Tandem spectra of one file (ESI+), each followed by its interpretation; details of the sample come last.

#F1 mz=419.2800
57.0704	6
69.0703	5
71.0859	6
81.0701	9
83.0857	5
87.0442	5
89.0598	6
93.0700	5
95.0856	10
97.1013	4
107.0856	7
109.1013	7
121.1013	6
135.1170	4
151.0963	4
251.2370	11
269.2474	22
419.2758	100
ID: Ranked ion formulas (unconfirmed): C25H39O5+, score 0.73. Under C25H39O5+: peaks explained: 269.2474 C17H33O2+, 251.2370 C17H31O+, 151.0963 C6H15O4+, 135.1170 C10H15+, 109.1013 C8H13+, 107.0856 C8H11+, 97.1013 C7H13+, 95.0856 C7H11+, 93.0700 C7H9+, 87.0442 C4H7O2+, 83.0857 C6H11+, 81.0701 C6H9+, 71.0859 C5H11+, 69.0703 C5H9+, 57.0704 C4H9+. Eluted at 5.4 min.

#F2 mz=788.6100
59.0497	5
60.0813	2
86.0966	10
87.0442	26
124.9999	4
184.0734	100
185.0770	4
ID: Low-mass fragments fit 87.0442 C4H7O2+, 86.0966 C5H12N+. Eluted at 5.5 min.

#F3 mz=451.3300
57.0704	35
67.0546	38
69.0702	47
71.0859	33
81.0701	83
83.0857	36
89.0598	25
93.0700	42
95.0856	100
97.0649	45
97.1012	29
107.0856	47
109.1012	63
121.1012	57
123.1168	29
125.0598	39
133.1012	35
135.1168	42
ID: Low-mass fragments fit 135.1168 C10H15+, 125.0598 C7H9O2+, 123.1168 C9H15+, 109.1012 C8H13+, 107.0856 C8H11+, 97.1012 C7H13+, 97.0649 C6H9O+, 95.0856 C7H11+, 93.0700 C7H9+, 89.0598 C4H9O2+, 83.0857 C6H11+, 81.0701 C6H9+, 71.0859 C5H11+, 69.0702 C5H9+, 67.0546 C5H7+, 57.0704 C4H9+. Commonly read as 89.0598 (polyethylene glycol unit), though other structures fit. Ranked ion formulas (unconfirmed): C29H43N2O2+, score 0.18. Eluted at 5.5 min.

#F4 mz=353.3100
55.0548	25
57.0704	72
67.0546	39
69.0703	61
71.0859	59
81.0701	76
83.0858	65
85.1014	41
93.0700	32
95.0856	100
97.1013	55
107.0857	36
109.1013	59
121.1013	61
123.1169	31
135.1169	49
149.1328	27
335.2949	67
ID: Low-mass fragments fit 149.1328 C11H17+, 135.1169 C10H15+, 123.1169 C9H15+, 109.1013 C8H13+, 107.0857 C8H11+, 97.1013 C7H13+, 95.0856 C7H11+, 93.0700 C7H9+, 85.1014 C6H13+, 83.0858 C6H11+, 81.0701 C6H9+, 71.0859 C5H11+, 69.0703 C5H9+, 67.0546 C5H7+, 57.0704 C4H9+, 55.0548 C4H7+. Eluted at 5.6 min.

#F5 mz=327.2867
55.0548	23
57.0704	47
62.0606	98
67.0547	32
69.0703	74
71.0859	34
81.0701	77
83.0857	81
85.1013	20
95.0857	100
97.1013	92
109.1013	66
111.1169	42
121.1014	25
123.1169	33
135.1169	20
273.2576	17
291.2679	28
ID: Low-mass fragments fit 123.1169 C9H15+, 111.1169 C8H15+, 109.1013 C8H13+, 97.1013 C7H13+, 95.0857 C7H11+, 85.1013 C6H13+, 83.0857 C6H11+, 81.0701 C6H9+, 71.0859 C5H11+, 69.0703 C5H9+, 67.0547 C5H7+, 62.0606 C2H8NO+, 57.0704 C4H9+, 55.0548 C4H7+. Eluted at 5.6 min.

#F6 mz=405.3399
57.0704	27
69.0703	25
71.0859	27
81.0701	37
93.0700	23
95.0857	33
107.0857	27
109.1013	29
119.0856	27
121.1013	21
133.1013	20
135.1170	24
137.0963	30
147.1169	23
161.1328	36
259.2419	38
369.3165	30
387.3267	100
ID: Low-mass fragments fit 161.1328 C12H17+, 147.1169 C11H15+, 137.0963 C9H13O+, 135.1170 C10H15+, 119.0856 C9H11+, 109.1013 C8H13+, 107.0857 C8H11+, 95.0857 C7H11+, 93.0700 C7H9+, 81.0701 C6H9+, 71.0859 C5H11+, 69.0703 C5H9+, 57.0704 C4H9+. Eluted at 5.7 min.

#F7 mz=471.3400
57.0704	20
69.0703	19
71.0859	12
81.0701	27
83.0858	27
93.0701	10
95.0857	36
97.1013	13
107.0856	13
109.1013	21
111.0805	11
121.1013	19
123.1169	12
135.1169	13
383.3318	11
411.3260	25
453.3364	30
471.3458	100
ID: Low-mass fragments fit 135.1169 C10H15+, 123.1169 C9H15+, 111.0805 C7H11O+, 109.1013 C8H13+, 107.0856 C8H11+, 97.1013 C7H13+, 95.0857 C7H11+, 93.0701 C7H9+, 83.0858 C6H11+, 81.0701 C6H9+, 71.0859 C5H11+, 69.0703 C5H9+, 57.0704 C4H9+. Eluted at 5.7 min.

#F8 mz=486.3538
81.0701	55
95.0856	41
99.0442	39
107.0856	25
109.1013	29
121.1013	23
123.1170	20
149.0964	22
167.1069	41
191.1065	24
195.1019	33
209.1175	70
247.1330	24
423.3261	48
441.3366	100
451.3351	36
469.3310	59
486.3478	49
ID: Low-mass fragments fit 149.0964 C10H13O+, 123.1170 C9H15+, 109.1013 C8H13+, 107.0856 C8H11+, 99.0442 C5H7O2+, 95.0856 C7H11+, 81.0701 C6H9+. Eluted at 5.8 min.

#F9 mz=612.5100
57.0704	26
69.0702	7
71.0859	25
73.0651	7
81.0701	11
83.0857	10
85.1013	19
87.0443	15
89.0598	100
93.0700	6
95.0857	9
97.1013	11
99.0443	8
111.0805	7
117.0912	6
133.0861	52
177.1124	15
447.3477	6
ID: Low-mass fragments fit 117.0912 C6H13O2+, 111.0805 C7H11O+, 99.0443 C5H7O2+, 97.1013 C7H13+, 95.0857 C7H11+, 93.0700 C7H9+, 89.0598 C4H9O2+, 87.0443 C4H7O2+, 85.1013 C6H13+, 83.0857 C6H11+, 81.0701 C6H9+, 73.0651 C4H9O+, 71.0859 C5H11+, 69.0702 C5H9+, 57.0704 C4H9+. Commonly read as 89.0598 (polyethylene glycol unit), though other structures fit. Eluted at 5.9 min.

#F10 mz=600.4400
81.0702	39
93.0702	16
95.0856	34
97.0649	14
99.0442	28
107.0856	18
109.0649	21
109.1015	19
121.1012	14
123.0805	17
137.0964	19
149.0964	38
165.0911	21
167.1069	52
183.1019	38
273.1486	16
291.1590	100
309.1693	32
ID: Low-mass fragments fit 149.0964 C10H13O+, 137.0964 C9H13O+, 109.1015 C8H13+, 109.0649 C7H9O+, 107.0856 C8H11+, 99.0442 C5H7O2+, 97.0649 C6H9O+, 95.0856 C7H11+, 93.0702 C7H9+, 81.0702 C6H9+. Ranked ion formulas (unconfirmed): C33H63NO6P+, score 0.20. Eluted at 6.0 min.

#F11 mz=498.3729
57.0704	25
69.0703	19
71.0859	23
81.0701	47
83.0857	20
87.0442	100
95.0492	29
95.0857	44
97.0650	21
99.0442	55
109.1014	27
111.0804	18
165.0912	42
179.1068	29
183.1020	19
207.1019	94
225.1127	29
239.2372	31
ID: Low-mass fragments fit 109.1014 C8H13+, 99.0442 C5H7O2+, 97.0650 C6H9O+, 95.0857 C7H11+, 95.0492 C6H7O+, 87.0442 C4H7O2+, 83.0857 C6H11+, 81.0701 C6H9+, 71.0859 C5H11+, 69.0703 C5H9+, 57.0704 C4H9+. Eluted at 6.1 min.

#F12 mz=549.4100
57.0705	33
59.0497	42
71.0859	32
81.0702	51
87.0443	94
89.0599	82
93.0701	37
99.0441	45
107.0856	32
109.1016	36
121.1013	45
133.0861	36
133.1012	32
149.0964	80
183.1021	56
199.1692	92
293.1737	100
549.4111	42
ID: Low-mass fragments fit 149.0964 C10H13O+, 109.1016 C8H13+, 107.0856 C8H11+, 99.0441 C5H7O2+, 93.0701 C7H9+, 89.0599 C4H9O2+, 87.0443 C4H7O2+, 81.0702 C6H9+, 71.0859 C5H11+, 59.0497 C3H7O+, 57.0705 C4H9+. Commonly read as 89.0599 (polyethylene glycol unit), though other structures fit. Ranked ion formulas (unconfirmed): C28H57N2O8+, score 0.37. Eluted at 6.1 min.

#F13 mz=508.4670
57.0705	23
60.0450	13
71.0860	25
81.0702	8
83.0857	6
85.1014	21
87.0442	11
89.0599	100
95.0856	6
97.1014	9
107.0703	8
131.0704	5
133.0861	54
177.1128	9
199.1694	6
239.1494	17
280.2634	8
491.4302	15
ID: Low-mass fragments fit 131.0704 C6H11O3+, 107.0703 C4H11O3+, 97.1014 C7H13+, 95.0856 C7H11+, 89.0599 C4H9O2+, 87.0442 C4H7O2+, 85.1014 C6H13+, 83.0857 C6H11+, 81.0702 C6H9+, 71.0860 C5H11+, 60.0450 C2H6NO+, 57.0705 C4H9+. Commonly read as 89.0599 (polyethylene glycol unit), though other structures fit. Eluted at 6.2 min.

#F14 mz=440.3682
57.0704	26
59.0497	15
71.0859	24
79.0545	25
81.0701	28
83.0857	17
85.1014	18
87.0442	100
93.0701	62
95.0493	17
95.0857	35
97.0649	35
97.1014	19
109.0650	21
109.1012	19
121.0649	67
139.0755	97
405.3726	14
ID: Low-mass fragments fit 121.0649 C8H9O+, 109.1012 C8H13+, 109.0650 C7H9O+, 97.1014 C7H13+, 97.0649 C6H9O+, 95.0857 C7H11+, 95.0493 C6H7O+, 93.0701 C7H9+, 87.0442 C4H7O2+, 85.1014 C6H13+, 83.0857 C6H11+, 81.0701 C6H9+, 79.0545 C6H7+, 71.0859 C5H11+, 59.0497 C3H7O+, 57.0704 C4H9+. Eluted at 6.2 min.

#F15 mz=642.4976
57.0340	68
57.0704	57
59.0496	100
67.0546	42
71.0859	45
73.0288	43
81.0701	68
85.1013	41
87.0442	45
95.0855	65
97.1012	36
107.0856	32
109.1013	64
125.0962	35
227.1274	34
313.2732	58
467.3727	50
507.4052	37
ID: Low-mass fragments fit 109.1013 C8H13+, 107.0856 C8H11+, 97.1012 C7H13+, 95.0855 C7H11+, 87.0442 C4H7O2+, 85.1013 C6H13+, 81.0701 C6H9+, 73.0288 C3H5O2+, 71.0859 C5H11+, 67.0546 C5H7+, 59.0496 C3H7O+, 57.0704 C4H9+, 57.0340 C3H5O+. Eluted at 6.3 min.

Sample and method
Source: Homo sapiens
Mass spectrometer: Q Exactive
Method: C18 positive ESI, Q Exactive
Extract: ethanol-water (9:1)
Material: anal region
Clinical group: healthy
Project: Amerindians UrbanizationGradient
Tags: feces, urine, skin, urban
Repository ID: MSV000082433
